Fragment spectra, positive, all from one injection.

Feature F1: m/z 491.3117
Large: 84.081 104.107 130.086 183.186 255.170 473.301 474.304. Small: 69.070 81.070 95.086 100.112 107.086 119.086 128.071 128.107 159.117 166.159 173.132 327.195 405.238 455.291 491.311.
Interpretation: Best ion formula, uncertain: C27H43N2O6+. RT = 4.0 min.
Annotated peaks: 69.070 C5H9+; 81.070 C6H9+; 84.081 C5H10N+; 95.086 C7H11+; 100.112 C6H14N+; 104.107 C5H14NO+; 107.086 C8H11+; 119.086 C9H11+; 128.071 C6H10NO2+; 128.107 C7H14NO+; 130.086 C6H12NO2+; 159.117 C12H15+; 166.159 C11H20N+; 173.132 C13H17+; 183.186 C11H23N2+; 255.170 C13H23N2O3+; 327.195 C21H27O3+; 405.238 C22H33N2O5+ loss of C5H10O; 455.291 C27H39N2O4+ loss of 2 H2O; 473.301 C27H41N2O5+ loss of H2O; 491.311 C27H43N2O6+ precursor

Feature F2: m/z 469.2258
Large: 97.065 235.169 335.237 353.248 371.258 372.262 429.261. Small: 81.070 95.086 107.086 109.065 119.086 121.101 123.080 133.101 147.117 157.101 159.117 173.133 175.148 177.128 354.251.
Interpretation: Likely formula C24H36O7S ([M+H]+, ion C24H37O7S+). Class: Steroids and steroid derivatives. RT = 4.0 min.
Annotated peaks: 81.070 C6H9+; 95.086 C7H11+; 97.065 C6H9O+; 107.086 C8H11+; 109.065 C7H9O+; 119.086 C9H11+; 121.101 C9H13+; 123.080 C8H11O+; 133.101 C10H13+; 147.117 C11H15+; 157.101 C12H13+; 159.117 C12H15+; 173.133 C13H17+; 175.148 C13H19+; 177.128 C12H17O+; 235.169 C15H23O2+; 371.258 C24H35O3+ loss of H2O4S

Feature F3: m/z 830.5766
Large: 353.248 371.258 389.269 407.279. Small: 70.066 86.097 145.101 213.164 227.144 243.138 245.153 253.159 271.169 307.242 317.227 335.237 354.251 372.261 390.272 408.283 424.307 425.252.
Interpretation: Likely 7-Ketodeoxycholic acid, CC(CCC(=O)O)C1CCC2C3C(=O)CC4CC(O)CCC4(C)C3CC(O)C12C or a close isomer (C24H38O5, [2M+NH4]+). Class: Steroids and steroid derivatives. Another ion of the same compound would help confirm this. RT = 4.0 min.
Annotated peaks: 70.066 C4H8N+; 86.097 C5H12N+; 145.101 C11H13+; 213.164 C16H21+; 227.144 C16H19O+; 243.138 C16H19O2+; 245.153 C16H21O2+; 253.159 C18H21O+; 271.169 C18H23O2+; 307.242 C23H31+; 317.227 C24H29+; 335.237 C24H31O+; 353.248 C24H33O2+; 371.258 C24H35O3+; 389.269 C24H37O4+; 407.279 C24H39O5+; 424.307 C24H42NO5+; 425.252 C23H37O7+

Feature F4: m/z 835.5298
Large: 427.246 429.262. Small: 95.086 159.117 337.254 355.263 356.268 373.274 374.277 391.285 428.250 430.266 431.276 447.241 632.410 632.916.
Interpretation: Best ion formula, uncertain: C48H76NaO10+. Class: Steroids and steroid derivatives. RT = 4.0 min.
Annotated peaks: 95.086 C7H11+; 159.117 C12H15+; 337.254 C24H33O+; 355.263 C24H35O2+; 373.274 C24H37O3+; 391.285 C24H39O4+; 431.276 C24H40NaO5+

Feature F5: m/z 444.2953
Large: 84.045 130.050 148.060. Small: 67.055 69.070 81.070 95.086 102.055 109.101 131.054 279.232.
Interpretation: Tentatively 2-(17-carboxyheptadecanoylamino)pentanedioic acid, O=C(O)CCCCCCCCCCCCCCCCC(=O)NC(CCC(=O)O)C(=O)O or a related isomer (C23H41NO7, [M+H]+). Class: Carboxylic acids and derivatives. RT = 4.0 min.
Annotated peaks: 67.055 C5H7+; 69.070 C5H9+; 81.070 C6H9+; 84.045 C4H6NO+; 95.086 C7H11+; 102.055 C4H8NO2+; 109.101 C8H13+; 130.050 C5H8NO3+; 148.060 C5H10NO4+; 279.232 C18H31O2+
Candidates for C23H41NO7 [M+H]+, with the chance of each: 2-(17-carboxyheptadecanoylamino)pentanedioic acid, O=C(O)CCCCCCCCCCCCCCCCC(=O)NC(CCC(=O)O)C(=O)O 0.17; O=C(O)CCC(NC(=O)CCCCCCCC1OC1CCCCCCCCO)C(=O)O (in silico) 0.05; CCCCCCC(O)CC1OC1CCCCCCCC(=O)NC(CCC(=O)O)C(=O)O (in silico) 0.04; other 0.74

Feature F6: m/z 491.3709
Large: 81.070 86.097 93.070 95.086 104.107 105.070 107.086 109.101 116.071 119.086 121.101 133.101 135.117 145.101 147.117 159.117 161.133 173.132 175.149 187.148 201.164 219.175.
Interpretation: Small ions: 173.132 C13H17+, 161.133 C12H17+, 159.117 C12H15+, 147.117 C11H15+, 145.101 C11H13+, 135.117 C10H15+, 133.101 C10H13+, 121.101 C9H13+, 119.086 C9H11+, 116.071 C5H10NO2+, 109.101 C8H13+, 107.086 C8H11+, 105.070 C8H9+, 104.107 C5H14NO+, 95.086 C7H11+, 93.070 C7H9+, 86.097 C5H12N+, 81.070 C6H9+. Often a marker: 104.107 (choline), 86.097 (leucine or isoleucine immonium); isomers are possible. No formula scored well. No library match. RT = 4.1 min

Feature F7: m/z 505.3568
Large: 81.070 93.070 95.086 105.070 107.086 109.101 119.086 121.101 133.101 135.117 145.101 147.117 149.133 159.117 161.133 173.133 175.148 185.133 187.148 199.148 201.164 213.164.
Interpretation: Small ions: 173.133 C13H17+, 161.133 C12H17+, 159.117 C12H15+, 149.133 C11H17+, 147.117 C11H15+, 145.101 C11H13+, 135.117 C10H15+, 133.101 C10H13+, 121.101 C9H13+, 119.086 C9H11+, 109.101 C8H13+, 107.086 C8H11+, 105.070 C8H9+, 95.086 C7H11+, 93.070 C7H9+, 81.070 C6H9+. Formula candidates: C36H45N2+ (score 0.13, explains 100%). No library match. RT = 4.1 min

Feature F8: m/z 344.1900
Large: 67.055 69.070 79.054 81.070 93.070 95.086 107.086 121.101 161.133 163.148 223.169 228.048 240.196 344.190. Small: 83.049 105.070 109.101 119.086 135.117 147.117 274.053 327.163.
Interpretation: Best ion formula, uncertain: C17H30NO4S+. This scan alone may not settle the call. RT = 4.1 min.
Annotated peaks: 67.055 C5H7+; 69.070 C5H9+; 79.054 C6H7+; 81.070 C6H9+; 83.049 C5H7O+; 93.070 C7H9+; 95.086 C7H11+; 105.070 C8H9+; 107.086 C8H11+; 109.101 C8H13+; 119.086 C9H11+; 121.101 C9H13+; 135.117 C10H15+; 147.117 C11H15+; 161.133 C12H17+; 163.148 C12H19+; 223.169 C14H23O2+; 240.196 C14H26NO2+; 327.163 C17H27O4S+ loss of NH3; 344.190 C17H30NO4S+ precursor

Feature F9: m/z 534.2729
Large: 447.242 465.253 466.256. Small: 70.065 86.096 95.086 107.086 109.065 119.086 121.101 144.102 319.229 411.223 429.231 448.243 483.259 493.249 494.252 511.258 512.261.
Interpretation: Small ions: 121.101 C9H13+, 107.086 C8H11+, 95.086 C7H11+, 70.065 C4H8N+. No formula scored well. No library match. RT = 4.1 min

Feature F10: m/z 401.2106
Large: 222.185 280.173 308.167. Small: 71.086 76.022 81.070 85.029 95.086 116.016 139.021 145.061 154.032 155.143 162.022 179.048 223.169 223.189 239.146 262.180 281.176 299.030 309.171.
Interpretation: Likely formula C19H32N2O5S ([M+H]+, ion C19H33N2O5S+). Class: Carboxylic acids and derivatives. RT = 4.1 min.
Annotated peaks: 71.086 C5H11+; 76.022 C2H6NS+; 81.070 C6H9+; 85.029 C4H5O2+; 95.086 C7H11+; 116.016 C4H6NOS+; 139.021 C7H7OS+; 145.061 C5H9N2O3+; 154.032 C7H8NOS+; 155.143 C10H19O+; 162.022 C5H8NO3S+; 222.185 C14H24NO+; 223.169 C14H23O2+; 239.146 C14H23OS+; 262.180 C16H24NO2+; 280.173 C16H26NOS+; 308.167 C17H26NO2S+ loss of C2H7NO3

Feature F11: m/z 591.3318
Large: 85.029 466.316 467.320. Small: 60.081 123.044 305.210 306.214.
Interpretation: Small ions: 85.029 C4H5O2+, 60.081 C3H10N+. Often a marker: 85.029 (the acylcarnitine marker); isomers are possible. No formula scored well. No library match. RT = 4.1 min

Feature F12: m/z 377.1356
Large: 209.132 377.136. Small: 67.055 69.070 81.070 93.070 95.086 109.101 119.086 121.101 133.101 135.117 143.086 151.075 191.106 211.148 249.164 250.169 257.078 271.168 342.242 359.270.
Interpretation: Likely formula C21H22O5 ([M+Na]+, ion C21H22NaO5+). RT = 4.1 min.
Annotated peaks: 67.055 C5H7+; 69.070 C5H9+; 81.070 C6H9+; 93.070 C7H9+; 95.086 C7H11+; 109.101 C8H13+; 119.086 C9H11+; 121.101 C9H13+; 133.101 C10H13+; 135.117 C10H15+; 143.086 C11H11+; 151.075 C9H11O2+; 191.106 C12H15O2+; 209.132 C16H17+; 211.148 C16H19+; 249.164 C19H21+; 257.078 C13H14NaO4+; 377.136 C21H22NaO5+ precursor

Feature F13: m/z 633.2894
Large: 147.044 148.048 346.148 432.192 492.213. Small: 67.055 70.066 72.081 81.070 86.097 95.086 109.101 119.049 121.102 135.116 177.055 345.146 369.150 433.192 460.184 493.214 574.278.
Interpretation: Small ions: 109.101 C8H13+, 95.086 C7H11+, 86.097 C5H12N+, 70.066 C4H8N+, 67.055 C5H7+. No formula scored well. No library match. RT = 4.1 min

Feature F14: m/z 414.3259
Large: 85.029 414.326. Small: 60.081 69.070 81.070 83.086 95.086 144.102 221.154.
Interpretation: Small ions: 85.029 C4H5O2+, 81.070 C6H9+, 69.070 C5H9+, 60.081 C3H10N+. Often a marker: 85.029 (the acylcarnitine marker); isomers are possible. No formula scored well. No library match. RT = 4.1 min

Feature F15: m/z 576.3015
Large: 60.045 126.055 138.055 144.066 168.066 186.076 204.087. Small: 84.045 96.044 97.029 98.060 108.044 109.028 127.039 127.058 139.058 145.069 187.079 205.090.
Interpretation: Best ion formula, uncertain: C27H46NO12+. RT = 4.1 min.
Annotated peaks: 60.045 C2H6NO+; 84.045 C4H6NO+; 96.044 C5H6NO+; 97.029 C5H5O2+; 98.060 C5H8NO+; 108.044 C6H6NO+; 109.028 C6H5O2+; 126.055 C6H8NO2+; 127.039 C6H7O3+; 138.055 C7H8NO2+; 144.066 C6H10NO3+; 168.066 C8H10NO3+; 186.076 C8H12NO4+; 204.087 C8H14NO5+

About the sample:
Organism or sample type: Mus musculus
Mass spectrometer: Q Exactive
Study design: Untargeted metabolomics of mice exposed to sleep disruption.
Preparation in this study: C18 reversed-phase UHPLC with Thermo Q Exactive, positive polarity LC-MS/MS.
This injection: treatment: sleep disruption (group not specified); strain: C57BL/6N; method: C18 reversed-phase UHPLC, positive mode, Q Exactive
Project: ONR MouseStudy
